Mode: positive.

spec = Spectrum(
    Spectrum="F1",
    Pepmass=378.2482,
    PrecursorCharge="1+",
    peakList=[(57.0705,29),(88.1124,92),(97.0360,133),(97.0416,34),(102.1282,35),(111.0073,41,"C5H3O3+"),(129.0182,1000,"C5H5O4+"),(157.0128,66,"C6H5O5+"),(185.0806,929,"C9H13O4+"),(259.1534,289)]
)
Likely Tributyl citrate, CCCCOC(=O)CC(O)(CC(=O)OCCCC)C(=O)OCCCC or a close isomer (C18H32O7, [M+NH4]+). RT 21.9 min. Energy setting: 30.
Candidates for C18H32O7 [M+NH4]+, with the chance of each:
  Tributyl citrate, CCCCOC(=O)CC(O)(CC(=O)OCCCC)C(=O)OCCCC: 40%
  tris(2-methylpropyl) 2-hydroxypropane-1,2,3-tricarboxylate, CC(C)COC(=O)CC(O)(CC(=O)OCC(C)C)C(=O)OCC(C)C: 4%
  not listed: 56%

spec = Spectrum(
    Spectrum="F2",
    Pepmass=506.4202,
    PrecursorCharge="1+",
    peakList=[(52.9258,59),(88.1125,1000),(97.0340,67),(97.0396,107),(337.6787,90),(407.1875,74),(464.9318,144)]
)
Low-mass fragments fit 88.1125 C5H14N+. Candidate ion formulas, none certain: C31H56NO4+ (36% of fragment height). Top candidate: [M+H]+ of C31H55NO4. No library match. RT 21.9 min. Energy setting: 30.

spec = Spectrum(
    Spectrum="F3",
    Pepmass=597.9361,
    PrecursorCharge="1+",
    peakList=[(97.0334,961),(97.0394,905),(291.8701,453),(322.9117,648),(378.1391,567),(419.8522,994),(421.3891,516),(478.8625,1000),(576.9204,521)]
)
Reads as inorganic or metal-containing ion. This scan alone may not settle the call. RT 22.0 min. Energy setting: 30.

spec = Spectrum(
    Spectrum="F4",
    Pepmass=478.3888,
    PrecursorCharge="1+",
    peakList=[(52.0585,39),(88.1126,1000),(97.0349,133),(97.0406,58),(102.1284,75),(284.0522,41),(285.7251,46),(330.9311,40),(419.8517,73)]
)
Candidate ion formulas, none certain: C29H52NO4+ (43% of fragment height). Top candidate: [M+H]+ of C29H51NO4. If C29H52NO4+: fragments: 102.1284 C6H16N+, 88.1126 C5H14N+. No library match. RT 22.0 min. Energy setting: 30.

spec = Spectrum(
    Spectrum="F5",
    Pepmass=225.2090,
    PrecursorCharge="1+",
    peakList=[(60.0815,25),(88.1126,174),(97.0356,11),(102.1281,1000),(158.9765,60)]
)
Low-mass fragments fit 102.1281 C6H16N+, 88.1126 C5H14N+. Formula: undetermined. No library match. RT 22.0 min. Energy setting: 30.

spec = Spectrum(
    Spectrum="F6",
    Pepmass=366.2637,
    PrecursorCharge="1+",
    peakList=[(63.0451,22),(67.9217,26),(80.9481,42),(88.1125,1000,"C5H14N+"),(97.0368,49),(203.0534,33),(302.1384,30)]
)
Tentative composition C21H36NO4+. RT 22.1 min. Energy setting: 30.

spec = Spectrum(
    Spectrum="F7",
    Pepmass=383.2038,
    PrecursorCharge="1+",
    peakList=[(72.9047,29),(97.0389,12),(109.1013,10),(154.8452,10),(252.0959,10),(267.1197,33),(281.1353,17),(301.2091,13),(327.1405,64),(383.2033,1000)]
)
Tentative composition C18H32NaO7+. RT 22.1 min. Energy setting: 30.

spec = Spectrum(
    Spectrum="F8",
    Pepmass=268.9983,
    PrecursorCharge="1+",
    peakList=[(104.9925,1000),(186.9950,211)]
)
Reads as salt cluster ion (C6H9O6Na4+). RT 22.2 min. Energy setting: 30.

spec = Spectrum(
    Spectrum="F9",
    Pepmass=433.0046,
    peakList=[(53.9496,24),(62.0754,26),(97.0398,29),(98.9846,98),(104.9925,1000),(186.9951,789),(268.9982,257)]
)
Reads as salt cluster ion (C10H15O10Na6+). RT 22.2 min. Energy setting: 30.

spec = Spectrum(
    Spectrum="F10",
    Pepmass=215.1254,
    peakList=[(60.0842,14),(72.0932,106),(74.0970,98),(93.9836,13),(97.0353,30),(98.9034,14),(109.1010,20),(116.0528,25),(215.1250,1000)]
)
Low-mass fragments fit 74.0970 C4H12N+. Formula: undetermined. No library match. RT 22.2 min. Energy setting: 30.

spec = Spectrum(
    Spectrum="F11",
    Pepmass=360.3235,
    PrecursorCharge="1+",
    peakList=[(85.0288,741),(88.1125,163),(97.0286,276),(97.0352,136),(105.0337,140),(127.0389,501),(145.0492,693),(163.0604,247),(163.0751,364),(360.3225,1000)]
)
Low-mass fragments fit 127.0389 C6H7O3+, 97.0286 C5H5O2+, 88.1125 C5H14N+, 85.0288 C4H5O2+. Formula: undetermined. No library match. The spectrum may be mixed. RT 22.2 min. Energy setting: 30.

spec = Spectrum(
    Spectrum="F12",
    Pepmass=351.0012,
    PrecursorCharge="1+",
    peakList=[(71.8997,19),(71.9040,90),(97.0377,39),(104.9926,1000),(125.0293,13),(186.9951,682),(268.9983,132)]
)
Reads as salt cluster ion (C8H12O8Na5+). RT 22.3 min. Energy setting: 30.

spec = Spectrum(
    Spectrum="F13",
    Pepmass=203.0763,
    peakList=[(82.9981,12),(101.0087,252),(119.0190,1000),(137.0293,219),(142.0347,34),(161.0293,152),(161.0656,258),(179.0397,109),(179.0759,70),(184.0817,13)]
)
Reads as magnesium adduct ion (MgC7H15O5+). The spectrum may be mixed. RT 22.6 min. Energy setting: 30.

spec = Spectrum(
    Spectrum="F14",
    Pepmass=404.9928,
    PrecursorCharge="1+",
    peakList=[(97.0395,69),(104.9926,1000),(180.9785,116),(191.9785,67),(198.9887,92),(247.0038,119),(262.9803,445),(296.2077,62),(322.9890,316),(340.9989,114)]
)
Low-mass fragments fit 97.0395 C4H5N2O+. Candidate ion formulas, none certain: C12H16NaO8P2S+ (76% of fragment height). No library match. RT 22.6 min. Energy setting: 30.

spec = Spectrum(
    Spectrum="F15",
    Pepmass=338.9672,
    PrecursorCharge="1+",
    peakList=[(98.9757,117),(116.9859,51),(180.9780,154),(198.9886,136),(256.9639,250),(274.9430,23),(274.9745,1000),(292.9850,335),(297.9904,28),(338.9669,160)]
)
Reads as inorganic or metal-containing ion. RT 22.7 min. Energy setting: 30.

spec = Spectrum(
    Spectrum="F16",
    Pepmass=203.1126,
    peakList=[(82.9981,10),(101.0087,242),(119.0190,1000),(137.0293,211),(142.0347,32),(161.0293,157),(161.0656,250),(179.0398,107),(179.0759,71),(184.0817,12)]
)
Reads as magnesium adduct ion (MgC8H19O4+). The spectrum may be mixed. RT 22.7 min. Energy setting: 30.

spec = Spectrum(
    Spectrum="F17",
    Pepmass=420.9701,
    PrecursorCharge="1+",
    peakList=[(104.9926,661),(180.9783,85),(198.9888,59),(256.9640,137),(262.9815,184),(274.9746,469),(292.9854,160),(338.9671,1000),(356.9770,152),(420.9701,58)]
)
Reads as inorganic or metal-containing ion. RT 22.7 min. Energy setting: 30.

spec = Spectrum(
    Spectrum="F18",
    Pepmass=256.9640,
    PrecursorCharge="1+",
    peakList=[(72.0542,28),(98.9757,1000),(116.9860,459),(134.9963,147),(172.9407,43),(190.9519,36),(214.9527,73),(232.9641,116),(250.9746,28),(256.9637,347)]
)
Reads as inorganic or metal-containing ion. RT 22.7 min. Energy setting: 30.

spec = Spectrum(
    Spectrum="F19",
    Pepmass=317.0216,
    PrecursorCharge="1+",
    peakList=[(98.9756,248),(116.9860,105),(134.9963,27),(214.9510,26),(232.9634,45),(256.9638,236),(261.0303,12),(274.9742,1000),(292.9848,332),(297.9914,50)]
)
Reads as inorganic or metal-containing ion. RT 22.7 min. Energy setting: 30.

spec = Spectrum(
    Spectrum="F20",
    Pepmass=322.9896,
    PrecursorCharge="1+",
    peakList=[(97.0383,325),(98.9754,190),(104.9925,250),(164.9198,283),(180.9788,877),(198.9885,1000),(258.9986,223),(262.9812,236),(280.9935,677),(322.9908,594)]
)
Formula: undetermined. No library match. RT 22.7 min. Energy setting: 30.

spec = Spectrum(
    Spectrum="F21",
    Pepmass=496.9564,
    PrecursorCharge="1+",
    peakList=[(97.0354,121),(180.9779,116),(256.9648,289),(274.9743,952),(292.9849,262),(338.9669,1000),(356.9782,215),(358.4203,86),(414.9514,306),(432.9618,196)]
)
Reads as inorganic or metal-containing ion. RT 22.7 min. Energy setting: 30.

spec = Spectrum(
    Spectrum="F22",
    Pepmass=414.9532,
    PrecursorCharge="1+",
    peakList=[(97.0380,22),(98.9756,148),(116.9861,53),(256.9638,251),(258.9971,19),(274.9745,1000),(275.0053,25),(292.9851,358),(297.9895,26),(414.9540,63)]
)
Reads as inorganic or metal-containing ion. RT 22.7 min. Energy setting: 30.

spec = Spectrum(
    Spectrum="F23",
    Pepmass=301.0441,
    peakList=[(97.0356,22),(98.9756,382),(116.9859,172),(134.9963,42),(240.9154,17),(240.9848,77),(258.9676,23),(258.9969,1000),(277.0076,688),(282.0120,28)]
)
Reads as calcium adduct ion (CaC7H17O10+). The spectrum may be mixed. RT 22.7 min. Energy setting: 30.

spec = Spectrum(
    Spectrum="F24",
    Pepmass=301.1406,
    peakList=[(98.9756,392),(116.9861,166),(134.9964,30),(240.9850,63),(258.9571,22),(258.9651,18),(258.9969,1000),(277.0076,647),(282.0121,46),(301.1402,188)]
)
Composition C16H22NaO4+; not identified further. This ion alone may not settle the call. Some main peaks are unassigned, so the spectrum may be mixed. The spectrum may be mixed. RT 22.7 min. Energy setting: 30.

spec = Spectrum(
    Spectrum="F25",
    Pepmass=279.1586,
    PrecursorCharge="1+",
    peakList=[(57.0707,244,"C4H9+"),(98.9757,51),(104.9926,26),(116.9860,27),(149.0231,1000,"C8H5O3+"),(167.0336,20),(177.0068,42)]
)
[M+H]+ of C16H22O4; best candidate, uncertain: MEHP, CCCCC(CC)COC(=O)c1ccccc1C(=O)O. Likely class: Benzene and substituted derivatives. RT 22.7 min. Energy setting: 30.
Candidates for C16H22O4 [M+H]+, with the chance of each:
  MEHP, CCCCC(CC)COC(=O)c1ccccc1C(=O)O: 54%
  Dibutyl phthalate, CCCCOC(=O)c1ccccc1C(=O)OCCCC: 8%
  Octyl hydrogen phthalate, CCCCCCCCOC(=O)c1ccccc1C(=O)O: 6%
  Diisobutyl phthalate, CC(C)COC(=O)c1ccccc1C(=O)OCC(C)C: 4%
  not listed: 28%

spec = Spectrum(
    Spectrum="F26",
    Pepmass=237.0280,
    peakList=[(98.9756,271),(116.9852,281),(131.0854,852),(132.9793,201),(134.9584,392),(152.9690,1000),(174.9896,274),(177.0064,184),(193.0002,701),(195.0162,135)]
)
Formula: undetermined. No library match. The spectrum may be mixed. RT 22.8 min. Energy setting: 30.

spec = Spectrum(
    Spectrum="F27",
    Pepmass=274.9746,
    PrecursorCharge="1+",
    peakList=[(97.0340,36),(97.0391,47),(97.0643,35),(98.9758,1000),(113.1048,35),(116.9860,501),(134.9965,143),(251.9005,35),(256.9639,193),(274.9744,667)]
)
Reads as inorganic or metal-containing ion. RT 22.8 min. Energy setting: 30.

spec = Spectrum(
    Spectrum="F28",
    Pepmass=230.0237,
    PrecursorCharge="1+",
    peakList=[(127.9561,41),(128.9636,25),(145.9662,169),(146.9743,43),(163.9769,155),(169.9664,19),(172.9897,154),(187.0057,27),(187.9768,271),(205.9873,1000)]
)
Reads as inorganic or metal-containing ion. RT 22.8 min. Energy setting: 30.

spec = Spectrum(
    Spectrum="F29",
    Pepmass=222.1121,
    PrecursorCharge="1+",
    peakList=[(58.0659,385,"C3H8N+"),(72.0019,232),(87.0445,327,"C4H7O2+"),(101.9719,168),(119.0491,343,"C8H7O+"),(119.9825,108),(135.0437,101,"C8H7O2+"),(163.0385,103,"C9H7O3+"),(178.1223,341,"C11H16NO+"),(222.1120,1000,"precursor")]
)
Composition C12H16NO3+; not identified further. This scan alone may not settle the call. RT 22.8 min. Energy setting: 30.

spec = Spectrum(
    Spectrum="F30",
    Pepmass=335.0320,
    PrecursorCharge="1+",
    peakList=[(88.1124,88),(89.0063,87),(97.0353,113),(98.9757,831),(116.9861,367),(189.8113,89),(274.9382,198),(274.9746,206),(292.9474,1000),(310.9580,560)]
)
Reads as inorganic or metal-containing ion. RT 22.8 min. Energy setting: 30.

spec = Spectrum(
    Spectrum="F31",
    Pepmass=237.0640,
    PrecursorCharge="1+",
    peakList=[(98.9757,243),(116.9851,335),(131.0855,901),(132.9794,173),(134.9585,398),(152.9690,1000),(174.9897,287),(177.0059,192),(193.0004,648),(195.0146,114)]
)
Formula: undetermined. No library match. RT 22.8 min. Energy setting: 30.

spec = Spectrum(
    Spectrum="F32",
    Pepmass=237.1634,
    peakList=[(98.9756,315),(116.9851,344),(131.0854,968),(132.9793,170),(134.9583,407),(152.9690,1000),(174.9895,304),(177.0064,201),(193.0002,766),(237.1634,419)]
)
Tentative composition C18H21+. The call may need more than this one scan. Some main peaks are unassigned, so the spectrum may be mixed. The spectrum may be mixed. RT 22.8 min. Energy setting: 30.

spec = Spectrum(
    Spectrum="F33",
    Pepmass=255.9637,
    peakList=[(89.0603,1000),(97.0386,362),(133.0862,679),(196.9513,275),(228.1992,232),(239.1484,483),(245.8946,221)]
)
Formula: undetermined. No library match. RT 23.2 min. Energy setting: 30.

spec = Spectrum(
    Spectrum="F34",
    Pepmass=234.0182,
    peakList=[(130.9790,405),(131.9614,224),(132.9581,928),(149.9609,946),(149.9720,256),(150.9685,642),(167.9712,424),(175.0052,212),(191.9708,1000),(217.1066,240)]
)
Reads as inorganic or metal-containing ion. The spectrum may be mixed. RT 23.4 min. Energy setting: 30.

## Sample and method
Organism or sample type: Mus musculus
Instrument: Thermo Q Exactive Plus Orbitrap
Strain: N2A Piezo1 knockout cell line
Time: 48 hours after transfection
Method: positive ionization, reversed phase lipidomics
Material: Neuro2A cells
This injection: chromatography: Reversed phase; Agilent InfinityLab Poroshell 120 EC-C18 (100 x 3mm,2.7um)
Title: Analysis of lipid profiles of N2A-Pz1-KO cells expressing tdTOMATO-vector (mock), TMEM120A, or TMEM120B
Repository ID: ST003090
